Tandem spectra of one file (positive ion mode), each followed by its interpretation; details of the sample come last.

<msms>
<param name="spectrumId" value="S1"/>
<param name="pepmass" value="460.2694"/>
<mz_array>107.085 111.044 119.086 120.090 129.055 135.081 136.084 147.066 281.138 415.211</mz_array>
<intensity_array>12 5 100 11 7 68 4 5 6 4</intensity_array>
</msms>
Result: By mass alone: 129.055 C6H9O3+, 119.086 C9H11+, 107.085 C8H11+. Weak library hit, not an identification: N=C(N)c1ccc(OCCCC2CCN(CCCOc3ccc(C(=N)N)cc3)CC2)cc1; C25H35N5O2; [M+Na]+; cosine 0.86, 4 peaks. Eluted at 378 s.

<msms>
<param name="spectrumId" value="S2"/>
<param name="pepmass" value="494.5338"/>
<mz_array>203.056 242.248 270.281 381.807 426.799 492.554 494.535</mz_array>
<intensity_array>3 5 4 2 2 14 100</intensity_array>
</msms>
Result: Likely inorganic or metal-containing ion. A better scan would help confirm this. (p = 0.74). Eluted at 661 s.

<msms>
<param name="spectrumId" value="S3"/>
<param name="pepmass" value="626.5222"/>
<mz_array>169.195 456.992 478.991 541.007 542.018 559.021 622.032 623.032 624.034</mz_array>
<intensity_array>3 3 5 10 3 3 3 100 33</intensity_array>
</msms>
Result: Best ion formula, uncertain: C33H72NO9+. Some main peaks are unassigned, so the spectrum may be mixed. Eluted at 555 s.

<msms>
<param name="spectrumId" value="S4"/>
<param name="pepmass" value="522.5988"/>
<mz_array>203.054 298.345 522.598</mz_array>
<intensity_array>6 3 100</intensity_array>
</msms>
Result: Best ion formula, uncertain: C36H76N+. A better scan would help confirm this. Eluted at 548 s.

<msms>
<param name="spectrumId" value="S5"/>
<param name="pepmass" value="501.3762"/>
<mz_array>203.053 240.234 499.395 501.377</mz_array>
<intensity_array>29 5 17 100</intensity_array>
<label>"C6H12NaO6+" "" "" "C26H54NaO7+ (precursor)"</label>
</msms>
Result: Ion C26H54NaO7+, likely [M+Na]+ of C26H54O7; structure open. Another ion of the same compound would help confirm this. (p = 0.73). Eluted at 511 s.

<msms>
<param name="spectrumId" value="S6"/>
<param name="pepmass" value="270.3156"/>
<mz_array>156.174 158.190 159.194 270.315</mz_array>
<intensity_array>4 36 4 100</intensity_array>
<label>"C10H22N+" "C10H24N+" "" "C18H40N+ (precursor)"</label>
</msms>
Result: Likely Dimethyldioctylammonium, CCCCCCCC[N+](C)(C)CCCCCCCC (C18H40N, [M]+). Class: Organonitrogen compounds. (p = 0.83). Eluted at 400 s.
Structure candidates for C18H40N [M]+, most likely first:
  Dimethyldioctylammonium, CCCCCCCC[N+](C)(C)CCCCCCCC (0.83)
  other (0.17)

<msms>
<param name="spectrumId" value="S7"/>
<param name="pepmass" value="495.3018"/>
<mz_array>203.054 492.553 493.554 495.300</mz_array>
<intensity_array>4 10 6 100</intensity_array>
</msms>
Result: Ion formula C29H45NaO3P+; adduct and structure open. Another ion of the same compound would help confirm this. Eluted at 587 s.

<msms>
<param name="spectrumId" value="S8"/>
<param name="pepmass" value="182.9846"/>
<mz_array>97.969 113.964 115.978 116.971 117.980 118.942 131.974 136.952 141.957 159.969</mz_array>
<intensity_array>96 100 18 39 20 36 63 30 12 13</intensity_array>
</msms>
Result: Likely inorganic or metal-containing ion. (p = 0.80). Eluted at 799 s.

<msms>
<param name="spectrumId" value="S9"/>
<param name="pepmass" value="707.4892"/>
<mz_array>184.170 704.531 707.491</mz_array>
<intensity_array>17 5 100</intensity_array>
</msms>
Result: Best ion formula, uncertain: C35H72NaO12+. Another ion of the same compound would help confirm this. Eluted at 483 s.

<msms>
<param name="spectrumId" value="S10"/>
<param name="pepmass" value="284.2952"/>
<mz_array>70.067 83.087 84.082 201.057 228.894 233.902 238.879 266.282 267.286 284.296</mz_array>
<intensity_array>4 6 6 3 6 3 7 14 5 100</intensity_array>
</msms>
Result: Ion formula C18H38NO+; adduct and structure open. A better scan would help confirm this. Eluted at 587 s.

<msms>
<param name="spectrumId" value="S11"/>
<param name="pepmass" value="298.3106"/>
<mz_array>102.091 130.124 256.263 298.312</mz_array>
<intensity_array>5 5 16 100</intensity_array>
<label>"C5H12NO+" "" "C16H34NO+" "C19H40NO+ (precursor)"</label>
</msms>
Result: Ion C19H40NO+, likely [M+H]+ of C19H39NO; structure open. (p = 0.84). Eluted at 556 s.
Structure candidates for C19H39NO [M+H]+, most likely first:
  Hexadecanoic acid propylamide, CCCCCCCCCCCCCCCC(=O)NCCC (0.22)
  Palmitoylisopropylamide, CCCCCCCCCCCCCCCC(=O)NC(C)C (0.08)
  N-tetradecylpentanamide, CCCCCCCCCCCCCCNC(=O)CCCC (0.05)
  other (0.65)

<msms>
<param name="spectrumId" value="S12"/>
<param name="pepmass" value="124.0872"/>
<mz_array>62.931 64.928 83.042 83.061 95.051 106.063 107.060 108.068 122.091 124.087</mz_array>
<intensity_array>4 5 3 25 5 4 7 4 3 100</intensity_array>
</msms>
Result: Ion formula C6H10N3+; adduct and structure open. A better scan would help confirm this. Eluted at 789 s.

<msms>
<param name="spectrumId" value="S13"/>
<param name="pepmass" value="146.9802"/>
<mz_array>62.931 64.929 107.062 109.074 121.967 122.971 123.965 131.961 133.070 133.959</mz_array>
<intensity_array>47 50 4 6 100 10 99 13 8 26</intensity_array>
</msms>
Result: Likely inorganic or metal-containing ion. (p = 0.80). Eluted at 789 s.

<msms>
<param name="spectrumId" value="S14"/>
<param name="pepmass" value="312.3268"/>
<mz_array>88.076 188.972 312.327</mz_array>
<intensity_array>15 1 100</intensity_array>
<label>"C4H10NO+" "" "C20H42NO+ (precursor)"</label>
</msms>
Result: Ion C20H42NO+, likely [M+H]+ of C20H41NO; structure open. A better scan would help confirm this. (p = 0.72). Eluted at 564 s.

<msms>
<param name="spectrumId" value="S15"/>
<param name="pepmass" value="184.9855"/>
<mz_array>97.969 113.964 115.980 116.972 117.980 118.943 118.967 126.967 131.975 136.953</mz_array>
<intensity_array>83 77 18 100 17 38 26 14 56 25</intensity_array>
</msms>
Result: Likely inorganic or metal-containing ion. (p = 0.80). Eluted at 796 s.

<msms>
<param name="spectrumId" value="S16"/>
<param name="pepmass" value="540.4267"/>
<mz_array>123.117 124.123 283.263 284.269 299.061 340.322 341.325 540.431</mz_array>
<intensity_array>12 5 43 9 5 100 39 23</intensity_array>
<label>"C9H15+" "" "C18H35O2+" "" "" "C21H42NO2+" "" "C31H58NO6+ (precursor)"</label>
</msms>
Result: Ion C31H58NO6+, likely [M+H]+ of C31H57NO6; structure open. Class: Fatty Acyls. (p = 0.81). Eluted at 474 s.
Structure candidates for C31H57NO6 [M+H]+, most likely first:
  CCCCCCCCCCCCCCCC(=O)OCCN1C(C)(C)CC(OC(=O)CCC(=O)O)CC1(C)C (in silico) (0.23)
  other (0.77)

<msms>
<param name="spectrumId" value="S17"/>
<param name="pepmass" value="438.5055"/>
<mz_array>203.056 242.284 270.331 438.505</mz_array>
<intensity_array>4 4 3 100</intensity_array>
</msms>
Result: Tentatively Dimethyl-ditetradecylammonium, CCCCCCCCCCCCCC[N+](C)(C)CCCCCCCCCCCCCC or a related isomer (C30H64N, [M]+). Eluted at 598 s.

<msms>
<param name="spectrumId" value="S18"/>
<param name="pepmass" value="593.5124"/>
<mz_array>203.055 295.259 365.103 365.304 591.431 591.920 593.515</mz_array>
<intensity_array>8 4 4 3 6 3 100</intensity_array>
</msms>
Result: Best ion formula, uncertain: C37H69O5+. A better scan would help confirm this. Eluted at 650 s.

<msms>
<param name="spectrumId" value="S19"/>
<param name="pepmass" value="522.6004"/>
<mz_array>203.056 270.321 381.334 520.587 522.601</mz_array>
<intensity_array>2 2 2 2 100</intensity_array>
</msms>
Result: Best ion formula, uncertain: C36H76N+. A better scan would help confirm this. Eluted at 707 s.

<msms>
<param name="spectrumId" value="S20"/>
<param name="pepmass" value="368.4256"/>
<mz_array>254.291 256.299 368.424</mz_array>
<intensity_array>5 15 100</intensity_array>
<label>"" "C17H38N+" "C25H54N+ (precursor)"</label>
</msms>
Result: Tentatively methyltrioctylammonium, CCCCCCCC[N+](C)(CCCCCCCC)CCCCCCCC (C25H54N, [M]+). Class: Organonitrogen compounds. A better scan would help confirm this. (p = 0.67). Eluted at 500 s.
Structure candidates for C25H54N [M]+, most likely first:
  methyltrioctylammonium, CCCCCCCC[N+](C)(CCCCCCCC)CCCCCCCC (0.67)
  other (0.33)

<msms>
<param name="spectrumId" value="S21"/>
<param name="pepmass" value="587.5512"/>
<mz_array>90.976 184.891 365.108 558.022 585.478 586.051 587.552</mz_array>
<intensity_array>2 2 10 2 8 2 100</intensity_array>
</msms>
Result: Ion formula C36H72N2NaO2+; adduct and structure open. Another ion of the same compound would help confirm this. Eluted at 786 s.

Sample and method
Source given for the study: food metagenome
Acquired on: maXis
Preparation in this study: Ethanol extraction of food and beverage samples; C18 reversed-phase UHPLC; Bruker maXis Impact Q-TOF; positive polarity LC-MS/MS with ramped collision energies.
Material: food and beverage
Extract: ethanol
Method: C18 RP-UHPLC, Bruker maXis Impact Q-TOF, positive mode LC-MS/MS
Study: Global Foodomics dataset 3500
Tags: food
